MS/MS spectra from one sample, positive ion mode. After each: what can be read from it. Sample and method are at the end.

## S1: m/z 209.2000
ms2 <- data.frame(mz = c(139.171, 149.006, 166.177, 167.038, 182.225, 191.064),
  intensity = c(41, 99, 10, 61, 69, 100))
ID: Likely siloxane background ion. This scan alone may not settle the call. Eluted at 32.1 min.

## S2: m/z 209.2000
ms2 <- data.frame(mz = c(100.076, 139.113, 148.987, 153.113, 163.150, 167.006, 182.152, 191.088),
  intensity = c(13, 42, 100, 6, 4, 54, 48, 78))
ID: Likely siloxane background ion. This scan alone may not settle the call. Eluted at 30.7 min.

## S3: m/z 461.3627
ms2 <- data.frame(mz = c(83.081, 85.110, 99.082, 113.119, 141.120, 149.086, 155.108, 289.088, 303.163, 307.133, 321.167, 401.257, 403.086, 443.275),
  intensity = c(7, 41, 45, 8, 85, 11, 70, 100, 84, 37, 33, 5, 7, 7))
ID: Tentative composition C29H49O4+. Another ion of the same compound would help confirm this. Much of the strong signal is not assigned to this ion. Eluted at 31.3 min.

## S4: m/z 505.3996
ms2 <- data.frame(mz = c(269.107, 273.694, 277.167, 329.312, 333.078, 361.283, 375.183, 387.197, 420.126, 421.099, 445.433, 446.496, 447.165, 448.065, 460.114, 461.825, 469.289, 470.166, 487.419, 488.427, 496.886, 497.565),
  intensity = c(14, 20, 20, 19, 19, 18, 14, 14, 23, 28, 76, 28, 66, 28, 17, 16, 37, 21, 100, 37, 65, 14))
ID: Tentative composition C30H53N2O4+. This scan alone may not settle the call. Much of the strong signal is not assigned to this ion. Eluted at 29.3 min.

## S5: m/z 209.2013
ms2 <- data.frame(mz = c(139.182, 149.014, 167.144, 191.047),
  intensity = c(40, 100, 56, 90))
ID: Composition C13H25N2+; not identified further. This scan alone may not settle the call. Much of the strong signal is not assigned to this ion. Eluted at 30.0 min.

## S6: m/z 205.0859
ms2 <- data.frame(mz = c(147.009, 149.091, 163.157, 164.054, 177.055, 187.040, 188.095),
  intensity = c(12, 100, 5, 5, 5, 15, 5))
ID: Tentative composition C12H13O3+. Much of the strong signal is not assigned to this ion. Eluted at 33.3 min.

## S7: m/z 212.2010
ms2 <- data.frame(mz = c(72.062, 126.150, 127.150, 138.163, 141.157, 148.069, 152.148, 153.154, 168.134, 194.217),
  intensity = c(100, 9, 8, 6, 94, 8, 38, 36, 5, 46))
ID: Tentative composition C13H26NO+. Much of the strong signal is not assigned to this ion. Eluted at 33.3 min.

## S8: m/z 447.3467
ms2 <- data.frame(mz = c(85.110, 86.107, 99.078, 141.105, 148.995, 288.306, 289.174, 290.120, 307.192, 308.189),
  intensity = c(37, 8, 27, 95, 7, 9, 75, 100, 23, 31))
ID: Ion C28H47O4+, likely [M+H]+ of C28H46O4; structure open. Much of the strong signal is not assigned to this ion. Eluted at 29.6 min.

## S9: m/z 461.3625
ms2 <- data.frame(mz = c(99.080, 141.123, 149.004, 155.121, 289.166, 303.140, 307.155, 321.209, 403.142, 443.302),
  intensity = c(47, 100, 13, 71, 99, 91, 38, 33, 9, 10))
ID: Tentative composition C29H49O4+. Another ion of the same compound would help confirm this. Much of the strong signal is not assigned to this ion. Eluted at 30.8 min.

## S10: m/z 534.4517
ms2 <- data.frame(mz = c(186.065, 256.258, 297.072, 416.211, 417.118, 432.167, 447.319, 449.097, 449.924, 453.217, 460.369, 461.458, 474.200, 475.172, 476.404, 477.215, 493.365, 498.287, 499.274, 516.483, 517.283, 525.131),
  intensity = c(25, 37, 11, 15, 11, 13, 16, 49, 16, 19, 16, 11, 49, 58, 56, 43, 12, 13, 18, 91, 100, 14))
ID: Tentative composition C33H60NO4+. This scan alone may not settle the call. Much of the strong signal is not assigned to this ion. Eluted at 30.1 min.

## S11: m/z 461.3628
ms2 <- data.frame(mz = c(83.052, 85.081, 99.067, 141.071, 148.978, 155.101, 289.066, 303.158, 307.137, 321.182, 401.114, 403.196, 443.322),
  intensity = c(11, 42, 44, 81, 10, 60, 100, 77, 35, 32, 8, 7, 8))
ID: Tentative composition C29H49O4+. This scan alone may not settle the call. Much of the strong signal is not assigned to this ion. Eluted at 32.9 min.

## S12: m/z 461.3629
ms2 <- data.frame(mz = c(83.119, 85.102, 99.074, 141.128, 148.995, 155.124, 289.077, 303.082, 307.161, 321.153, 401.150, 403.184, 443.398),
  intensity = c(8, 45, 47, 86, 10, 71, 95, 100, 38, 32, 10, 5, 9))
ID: Tentative composition C29H49O4+. This scan alone may not settle the call. Much of the strong signal is not assigned to this ion. Eluted at 32.3 min.

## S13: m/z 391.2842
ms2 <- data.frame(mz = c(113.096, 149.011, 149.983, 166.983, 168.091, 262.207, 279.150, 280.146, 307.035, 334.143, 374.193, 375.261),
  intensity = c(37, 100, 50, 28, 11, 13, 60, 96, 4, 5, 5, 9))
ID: Tentative composition C24H39O4+. Much of the strong signal is not assigned to this ion. Eluted at 31.4 min.

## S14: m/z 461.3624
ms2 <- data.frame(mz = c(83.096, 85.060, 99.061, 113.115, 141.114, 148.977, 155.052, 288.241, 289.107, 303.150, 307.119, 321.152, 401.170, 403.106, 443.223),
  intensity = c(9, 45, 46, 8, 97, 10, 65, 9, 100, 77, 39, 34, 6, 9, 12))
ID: Tentative composition C29H49O4+. Another ion of the same compound would help confirm this. Much of the strong signal is not assigned to this ion. Eluted at 29.5 min.

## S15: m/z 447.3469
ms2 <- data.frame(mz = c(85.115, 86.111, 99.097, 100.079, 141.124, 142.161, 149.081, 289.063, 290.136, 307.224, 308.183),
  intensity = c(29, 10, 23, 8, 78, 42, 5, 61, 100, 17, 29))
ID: Tentative composition C28H47O4+. Much of the strong signal is not assigned to this ion. Eluted at 30.1 min.

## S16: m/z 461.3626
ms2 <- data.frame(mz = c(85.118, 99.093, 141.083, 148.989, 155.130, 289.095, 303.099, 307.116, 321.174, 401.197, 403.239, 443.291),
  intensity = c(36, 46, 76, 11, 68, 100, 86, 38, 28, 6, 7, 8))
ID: Tentative composition C29H49O4+. Another ion of the same compound would help confirm this. Much of the strong signal is not assigned to this ion. Eluted at 31.6 min.

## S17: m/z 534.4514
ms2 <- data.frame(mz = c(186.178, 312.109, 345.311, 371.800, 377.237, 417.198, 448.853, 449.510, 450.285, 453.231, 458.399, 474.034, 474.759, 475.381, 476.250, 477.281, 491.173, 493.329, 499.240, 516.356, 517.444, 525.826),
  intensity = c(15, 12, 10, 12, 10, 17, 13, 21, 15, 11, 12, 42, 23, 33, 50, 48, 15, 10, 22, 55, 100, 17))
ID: Tentative composition C33H60NO4+. Eluted at 29.5 min.

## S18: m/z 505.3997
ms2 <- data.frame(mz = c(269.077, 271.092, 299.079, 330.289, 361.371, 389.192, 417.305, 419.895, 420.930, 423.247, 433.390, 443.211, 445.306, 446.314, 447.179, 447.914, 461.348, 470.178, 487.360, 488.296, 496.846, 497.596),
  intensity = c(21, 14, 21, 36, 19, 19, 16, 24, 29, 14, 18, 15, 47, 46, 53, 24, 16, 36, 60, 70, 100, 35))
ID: Tentative composition C30H53N2O4+. This scan alone may not settle the call. Much of the strong signal is not assigned to this ion. Eluted at 30.6 min.

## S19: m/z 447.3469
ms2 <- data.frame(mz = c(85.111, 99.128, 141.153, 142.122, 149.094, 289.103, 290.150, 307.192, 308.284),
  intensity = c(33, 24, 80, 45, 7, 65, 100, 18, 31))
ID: Tentative composition C28H47O4+. Much of the strong signal is not assigned to this ion. Eluted at 32.4 min.

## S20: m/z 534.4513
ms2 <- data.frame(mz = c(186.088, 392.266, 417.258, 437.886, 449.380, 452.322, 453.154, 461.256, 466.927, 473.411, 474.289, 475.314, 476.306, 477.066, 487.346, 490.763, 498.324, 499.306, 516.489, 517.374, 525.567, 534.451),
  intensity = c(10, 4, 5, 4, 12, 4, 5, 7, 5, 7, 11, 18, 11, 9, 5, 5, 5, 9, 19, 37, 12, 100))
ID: Tentative composition C33H60NO4+. This scan alone may not settle the call. Eluted at 30.6 min.

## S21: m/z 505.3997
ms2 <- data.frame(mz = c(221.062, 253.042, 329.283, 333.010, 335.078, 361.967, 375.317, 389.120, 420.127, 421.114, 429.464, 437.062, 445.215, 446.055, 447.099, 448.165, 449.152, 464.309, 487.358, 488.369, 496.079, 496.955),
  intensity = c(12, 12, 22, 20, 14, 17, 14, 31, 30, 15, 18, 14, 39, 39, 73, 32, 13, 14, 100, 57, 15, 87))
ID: Tentative composition C30H53N2O4+. This scan alone may not settle the call. Much of the strong signal is not assigned to this ion. Eluted at 30.1 min.

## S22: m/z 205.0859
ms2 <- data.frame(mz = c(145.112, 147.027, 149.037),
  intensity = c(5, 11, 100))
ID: Tentative composition C12H13O3+. This scan alone may not settle the call. Much of the strong signal is not assigned to this ion. Eluted at 31.7 min.

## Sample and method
Organism: Homo sapiens
Instrument: LTQ Velos ETD
This injection: method: LC-MS/MS lipidomics, positive mode; clinical group: reference population, no known metabolic disease; material: cerebrospinal fluid
Project: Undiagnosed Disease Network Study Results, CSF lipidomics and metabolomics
